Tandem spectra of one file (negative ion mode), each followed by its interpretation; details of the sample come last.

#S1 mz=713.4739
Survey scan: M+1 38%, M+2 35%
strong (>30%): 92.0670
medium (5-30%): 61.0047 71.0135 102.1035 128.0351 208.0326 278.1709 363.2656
By mass alone: 128.0351 C5H6NO3-, 102.1035 C4H12N3-, 71.0135 C3H3O2-. No formula scored well. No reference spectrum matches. tR 1007 s. CE 77.

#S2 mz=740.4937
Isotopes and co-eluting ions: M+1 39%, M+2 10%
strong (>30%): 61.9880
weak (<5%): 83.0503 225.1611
No formula scored well. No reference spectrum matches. tR 1007 s. CE 77.

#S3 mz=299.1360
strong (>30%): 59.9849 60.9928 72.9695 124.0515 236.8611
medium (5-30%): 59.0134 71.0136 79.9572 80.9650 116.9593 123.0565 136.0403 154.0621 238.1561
By mass alone: 154.0621 C6H8N3O2-, 124.0515 C5H6N3O-, 123.0565 C6H7N2O-, 71.0136 C3H3O2-, 59.0134 C2H3O2-. No formula scored well. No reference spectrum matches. The spectrum may be mixed. tR 1005 s. CE 77.

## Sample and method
Species named by the depositors: Mus musculus
Mass spectrometer: Thermo Q Exactive Orbitrap
Study design: Germ-free NOD mice were colonized with stool microbiota from human trial participants who did or did not respond to short-chain fatty acid biotherapy. Stool metabolomes of the pups were compared between mice receiving responder and non-responder microbiota.
Sample: material: Feces; chromatography: HILIC; Merck SeQuant ZIC-pHILIC (150 x 2.1mm,5um)
Data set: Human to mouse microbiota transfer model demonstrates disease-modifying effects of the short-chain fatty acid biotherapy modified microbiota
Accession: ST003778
